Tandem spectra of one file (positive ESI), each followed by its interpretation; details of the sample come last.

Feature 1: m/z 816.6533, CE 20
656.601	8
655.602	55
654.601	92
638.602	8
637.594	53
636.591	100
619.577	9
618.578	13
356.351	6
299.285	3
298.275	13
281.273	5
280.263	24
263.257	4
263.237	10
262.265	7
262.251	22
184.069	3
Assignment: A weak lead: HexCer 40:1;O4, C46H89NO10, [M+H]+. Confidence 0.67. It comes off at 4.8 min.
Annotated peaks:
263.237 = C18H31O+
280.263 = C18H34NO+
298.275 = C18H36NO2+
356.351 = C22H46NO2+
618.578 = C44H74O+•
636.591 = C40H78NO4+
637.594 = C44H77O2+
654.601 = C40H80NO5+
655.602 = C44H79O3+
656.601 = C43H78NO3+

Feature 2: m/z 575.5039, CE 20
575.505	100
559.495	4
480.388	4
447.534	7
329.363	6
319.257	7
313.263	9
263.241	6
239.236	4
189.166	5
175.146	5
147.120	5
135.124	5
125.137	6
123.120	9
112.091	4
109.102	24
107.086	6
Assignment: Ion formula probably C37H67O4+. This scan alone may not settle the call. It comes off at 5.2 min.

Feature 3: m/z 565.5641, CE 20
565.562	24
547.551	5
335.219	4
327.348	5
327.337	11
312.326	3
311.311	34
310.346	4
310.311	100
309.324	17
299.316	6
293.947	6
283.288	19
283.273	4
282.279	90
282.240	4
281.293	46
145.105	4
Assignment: [M+H]+ of C36H72N2O2; a weak lead is N-[2-(hexadecanoylamino)ethyl]octadecanamide, CCCCCCCCCCCCCCCCCC(=O)NCCNC(=O)CCCCCCCCCCCCCCC or something close to it. This scan alone may not settle the call. Confidence 0.61. It comes off at 5.2 min.
Possible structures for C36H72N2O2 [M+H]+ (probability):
61% N-[2-(hexadecanoylamino)ethyl]octadecanamide, CCCCCCCCCCCCCCCCCC(=O)NCCNC(=O)CCCCCCCCCCCCCCC
39% something else
Annotated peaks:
282.279 = C18H36NO+
310.311 = C20H40NO+
327.337 = C20H43N2O+
565.562 = C36H73N2O2+ (precursor)

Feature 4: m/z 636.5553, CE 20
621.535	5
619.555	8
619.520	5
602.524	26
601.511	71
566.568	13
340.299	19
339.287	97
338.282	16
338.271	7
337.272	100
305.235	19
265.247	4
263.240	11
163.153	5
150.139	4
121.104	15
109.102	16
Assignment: Ion formula C39H74NO5+; adduct and structure open. This scan alone may not settle the call. It comes off at 5.2 min.

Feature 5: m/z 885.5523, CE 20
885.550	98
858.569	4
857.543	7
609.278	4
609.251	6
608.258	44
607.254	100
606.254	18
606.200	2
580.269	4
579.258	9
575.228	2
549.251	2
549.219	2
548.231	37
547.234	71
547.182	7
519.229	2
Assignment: Likely formula C55H72N4O6 ([M+H]+, ion C55H73N4O6+). Likely class: Tetrapyrroles and derivatives. Confidence 0.89. It comes off at 5.2 min.
Possible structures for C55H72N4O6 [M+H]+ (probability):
30% C=CC1=C(C)C2=NC1=CC1=NC(=C(CC)C1=CO)C=c1[nH]c3c(c1C)C(=O)C(C(=O)OC)C=3C1=NC(=C2)C(C)C1CCC(=O)OCC=C(C)CCCC(C)CCCC(C)CCCC(C)C
7% C=CC1=C(C)C2=NC1=CC1=NC(=CC3=NC4=C(C5=NC(=C2)C(C)C5CCC(=O)OCC=C(C)CCCC(C)CCCC(C)CCCC(C)C)C(O)(C(=O)OC)C(=O)C4=C3C)C(CC)=C1C
4% C=CC1=C2C=C3N=C(C=c4[nH]c5c(c4C)C(=O)C(C(=O)OC)C=5C4=NC(=CC(=N2)C1=CO)C(C)C4CCC(=O)OCC=C(C)CCCC(C)CCCC(C)CCCC(C)C)C(CC)=C3C
59% something else
Annotated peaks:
547.234 = C33H31N4O4+
548.231 = C34H32N2O5+•
579.258 = C34H35N4O5+
580.269 = C36H38NO6+
607.254 = C35H35N4O6+
885.550 = C55H73N4O6+ (precursor)

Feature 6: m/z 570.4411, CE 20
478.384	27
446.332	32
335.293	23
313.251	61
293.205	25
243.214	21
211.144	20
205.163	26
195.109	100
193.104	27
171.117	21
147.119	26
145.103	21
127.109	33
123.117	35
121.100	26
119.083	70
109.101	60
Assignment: Fragments with one fitting formula: 171.117 C13H15+, 123.117 C9H15+, 109.101 C8H13+. No confident formula. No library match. It comes off at 5.3 min.

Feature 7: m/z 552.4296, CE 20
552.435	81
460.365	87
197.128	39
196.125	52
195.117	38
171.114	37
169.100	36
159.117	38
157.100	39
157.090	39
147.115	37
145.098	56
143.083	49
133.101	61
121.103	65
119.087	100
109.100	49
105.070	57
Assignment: Fragments with one fitting formula: 159.117 C12H15+, 105.070 C8H9+. No confident formula. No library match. It comes off at 5.4 min.

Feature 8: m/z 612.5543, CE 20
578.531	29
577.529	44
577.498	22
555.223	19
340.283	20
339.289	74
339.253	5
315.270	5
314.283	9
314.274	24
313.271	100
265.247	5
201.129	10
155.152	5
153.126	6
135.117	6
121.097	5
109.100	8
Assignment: Ion formula C37H74NO5+; adduct and structure open. This scan alone may not settle the call. It comes off at 5.4 min.

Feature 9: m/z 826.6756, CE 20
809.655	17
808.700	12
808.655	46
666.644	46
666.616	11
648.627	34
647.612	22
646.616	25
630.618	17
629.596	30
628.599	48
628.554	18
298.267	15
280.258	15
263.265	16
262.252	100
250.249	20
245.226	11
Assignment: Likely the lipid HexCer 42:2;O3 (C48H91NO9, [M+H]+). Confidence 0.75. It comes off at 5.4 min.
Annotated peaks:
245.226 = C18H29+
262.252 = C18H32N+
298.267 = C22H34+•
628.554 = C37H74NO6+
630.618 = C42H80NO2+
646.616 = C42H80NO3+
647.612 = C46H79O+
648.627 = C42H82NO3+
666.644 = C42H84NO4+
809.655 = C48H89O9+

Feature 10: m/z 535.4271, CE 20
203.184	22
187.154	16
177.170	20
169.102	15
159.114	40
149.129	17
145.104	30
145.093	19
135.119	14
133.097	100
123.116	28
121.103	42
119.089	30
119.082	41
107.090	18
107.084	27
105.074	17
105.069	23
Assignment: Ion formula probably C40H55+. Some main peaks are unassigned, so the spectrum may be mixed. It comes off at 5.5 min.

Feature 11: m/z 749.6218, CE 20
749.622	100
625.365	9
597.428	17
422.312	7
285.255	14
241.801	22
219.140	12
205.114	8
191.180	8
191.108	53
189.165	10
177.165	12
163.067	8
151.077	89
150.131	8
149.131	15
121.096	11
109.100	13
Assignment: Ion formula probably C53H81O2+. It comes off at 5.5 min.

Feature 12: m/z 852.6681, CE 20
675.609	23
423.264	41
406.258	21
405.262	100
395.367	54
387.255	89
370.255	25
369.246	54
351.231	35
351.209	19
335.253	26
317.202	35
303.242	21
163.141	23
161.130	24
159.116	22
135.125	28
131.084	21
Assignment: Ion formula probably C53H90NO7+. This scan alone may not settle the call. Confidence 0.82. It comes off at 5.5 min.
Annotated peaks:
159.116 = C12H15+
351.209 = C27H27+
351.231 = C24H31O2+
369.246 = C27H31N+•
370.255 = C27H32N+
387.255 = C24H35O4+
395.367 = C29H47+
405.262 = C24H37O5+
406.258 = C23H36NO5+
423.264 = C23H37NO6+•
675.609 = C47H79O2+

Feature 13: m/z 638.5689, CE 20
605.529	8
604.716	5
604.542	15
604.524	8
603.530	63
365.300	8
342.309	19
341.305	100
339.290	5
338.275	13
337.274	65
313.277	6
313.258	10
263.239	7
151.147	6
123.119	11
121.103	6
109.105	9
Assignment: Likely formula C39H72O5 ([M+NH4]+, ion C39H76NO5+). Likely class: Glycerolipids. This scan alone may not settle the call. Confidence 0.92. It comes off at 5.6 min.
Annotated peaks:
263.239 = C18H31O+
337.274 = C21H37O3+
339.290 = C21H39O3+
341.305 = C21H41O3+
604.542 = C39H72O4+•

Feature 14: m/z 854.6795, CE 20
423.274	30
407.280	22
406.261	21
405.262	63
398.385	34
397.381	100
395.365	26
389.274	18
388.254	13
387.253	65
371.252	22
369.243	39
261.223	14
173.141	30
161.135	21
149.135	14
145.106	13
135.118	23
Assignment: Ion formula C53H92NO7+; adduct and structure open. Likely class: Steroids and steroid derivatives. Confidence 0.92. It comes off at 5.7 min.
Annotated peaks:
135.118 = C10H15+
261.223 = C18H29O+
369.243 = C24H33O3+
387.253 = C24H35O4+
389.274 = C27H35NO+•
405.262 = C24H37O5+
406.261 = C23H36NO5+
407.280 = C24H39O5+
423.274 = C24H39O6+

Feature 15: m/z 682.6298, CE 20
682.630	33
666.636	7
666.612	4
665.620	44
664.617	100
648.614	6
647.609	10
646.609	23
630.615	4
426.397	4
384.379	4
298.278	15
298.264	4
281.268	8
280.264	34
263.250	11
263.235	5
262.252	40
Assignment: Ion formula C42H84NO5+; adduct and structure open. This scan alone may not settle the call. It comes off at 5.7 min.

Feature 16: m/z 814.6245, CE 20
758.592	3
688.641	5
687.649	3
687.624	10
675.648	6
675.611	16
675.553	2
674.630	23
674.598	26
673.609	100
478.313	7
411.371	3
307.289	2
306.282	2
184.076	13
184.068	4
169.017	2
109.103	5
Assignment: Ion formula probably C46H89NO8P+. This scan alone may not settle the call. Confidence 0.73. It comes off at 5.8 min.
Annotated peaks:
184.076 = C12H10NO+

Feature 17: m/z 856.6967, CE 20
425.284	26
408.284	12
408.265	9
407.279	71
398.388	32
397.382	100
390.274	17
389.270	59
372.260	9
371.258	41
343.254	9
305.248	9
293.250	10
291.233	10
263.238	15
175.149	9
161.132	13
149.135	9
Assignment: Likely formula C53H90O7 ([M+NH4]+, ion C53H94NO7+). Likely class: Steroids and steroid derivatives. Confidence 0.95. It comes off at 6.0 min.
Possible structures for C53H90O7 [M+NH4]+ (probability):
30% CCCCCC=CCC=CCCCCCCCC(=O)OCC1OC(OC2CCC3(C)C(=CCC4C3CCC3(C)C(C(C)CCC(CC)C(C)C)CCC43)C2)C(O)C(O)C1O
70% something else
Annotated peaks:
161.132 = C12H17+
175.149 = C13H19+
263.238 = C18H31O+
291.233 = C19H31O2+
293.250 = C19H33O2+
305.248 = C20H33O2+
371.258 = C24H35O3+
389.270 = C24H37O4+
397.382 = C29H49+
407.279 = C24H39O5+
425.284 = C31H37O+

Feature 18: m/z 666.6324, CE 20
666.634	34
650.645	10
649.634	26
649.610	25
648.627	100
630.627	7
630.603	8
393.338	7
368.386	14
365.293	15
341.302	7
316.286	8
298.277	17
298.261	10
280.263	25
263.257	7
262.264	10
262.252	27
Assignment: A weak lead: Cer 42:1;O3, C42H83NO4, [M+H]+. Confidence 0.50. It comes off at 6.0 min.
Annotated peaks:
262.252 = C18H32N+
280.263 = C18H34NO+
316.286 = C18H38NO3+
648.627 = C42H82NO3+
666.634 = C42H84NO4+ (precursor)

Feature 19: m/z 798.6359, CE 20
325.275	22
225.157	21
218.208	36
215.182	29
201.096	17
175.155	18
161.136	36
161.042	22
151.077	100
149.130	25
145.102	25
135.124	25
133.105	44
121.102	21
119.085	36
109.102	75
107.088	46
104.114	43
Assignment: Ion formula probably C46H88NO9+. This scan alone may not settle the call. Some main peaks are unassigned, so the spectrum may be mixed. It comes off at 6.0 min.

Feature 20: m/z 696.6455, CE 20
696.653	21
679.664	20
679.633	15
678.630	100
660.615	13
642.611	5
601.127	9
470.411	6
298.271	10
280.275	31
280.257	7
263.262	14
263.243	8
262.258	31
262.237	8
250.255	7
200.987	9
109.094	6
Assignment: Ion formula probably C43H86NO5+. It comes off at 6.0 min.

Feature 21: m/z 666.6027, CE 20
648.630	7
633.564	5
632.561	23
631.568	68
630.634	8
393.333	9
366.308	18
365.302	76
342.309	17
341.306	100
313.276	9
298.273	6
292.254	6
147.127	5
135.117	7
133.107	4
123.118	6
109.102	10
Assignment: Ion formula probably C41H80NO5+. This scan alone may not settle the call. Confidence 0.69. It comes off at 6.0 min.
Annotated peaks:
109.102 = C8H13+
135.117 = C10H15+
298.273 = C18H36NO2+
313.276 = C19H37O3+
341.306 = C21H41O3+
631.568 = C41H75O4+
632.561 = C40H74NO4+

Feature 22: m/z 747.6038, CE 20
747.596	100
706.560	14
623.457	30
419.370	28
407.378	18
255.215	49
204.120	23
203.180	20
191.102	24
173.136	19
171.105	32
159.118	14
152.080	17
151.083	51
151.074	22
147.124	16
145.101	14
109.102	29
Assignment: Fragments with one fitting formula: 159.118 C12H15+, 147.124 C5H15N4O+, 145.101 C11H13+, 109.102 C8H13+. No confident formula. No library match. It comes off at 6.1 min.

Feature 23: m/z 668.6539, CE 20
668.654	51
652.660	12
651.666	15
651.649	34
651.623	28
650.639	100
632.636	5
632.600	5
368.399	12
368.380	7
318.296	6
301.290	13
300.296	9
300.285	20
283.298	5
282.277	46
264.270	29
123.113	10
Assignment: Ion formula C42H86NO4+; adduct and structure open. This scan alone may not settle the call. It comes off at 6.1 min.

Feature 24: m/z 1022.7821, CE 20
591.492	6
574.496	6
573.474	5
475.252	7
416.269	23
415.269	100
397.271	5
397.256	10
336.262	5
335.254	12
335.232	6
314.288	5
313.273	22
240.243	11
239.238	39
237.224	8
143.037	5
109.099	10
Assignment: [M+NH4]+ of C59H104O12; a weak lead is CCC=CCC=CCC=CCCCCCCCC(=O)OCC(COC1OC(C(=O)O)C(O)C(O)C1OC(=O)CCCCCCCCCCCCCCC)OC(=O)CCCCCCCCCCCCCCC or something close to it. Likely class: Organooxygen compounds. Confidence 0.60. It comes off at 6.2 min.
Possible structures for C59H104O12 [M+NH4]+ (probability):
60% CCC=CCC=CCC=CCCCCCCCC(=O)OCC(COC1OC(C(=O)O)C(O)C(O)C1OC(=O)CCCCCCCCCCCCCCC)OC(=O)CCCCCCCCCCCCCCC
40% something else
Annotated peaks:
239.238 = C16H31O+
313.273 = C19H37O3+
397.256 = C29H33O+
415.269 = C22H39O7+
573.474 = C33H65O7+

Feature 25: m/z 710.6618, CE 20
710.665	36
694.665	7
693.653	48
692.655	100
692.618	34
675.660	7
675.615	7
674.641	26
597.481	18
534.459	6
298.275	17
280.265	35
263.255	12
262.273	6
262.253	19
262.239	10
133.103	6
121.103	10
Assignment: A weak lead: Cer 44:1;O4, C44H87NO5, [M+H]+. This scan alone may not settle the call. Confidence 0.54. It comes off at 6.2 min.
Annotated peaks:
262.239 = C14H32NO3+
262.253 = C18H32N+
280.265 = C18H34NO+
298.275 = C18H36NO2+
692.655 = C44H86NO4+
710.665 = C44H88NO5+ (precursor)

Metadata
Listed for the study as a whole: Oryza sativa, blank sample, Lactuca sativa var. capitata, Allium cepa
Mass spectrometer: Waters Xevo G2 Q-Tof
This injection: tissue: leaf, stem; organism: Lagenaria siceraria; growth med: soil (promix and vermiculite)
Project: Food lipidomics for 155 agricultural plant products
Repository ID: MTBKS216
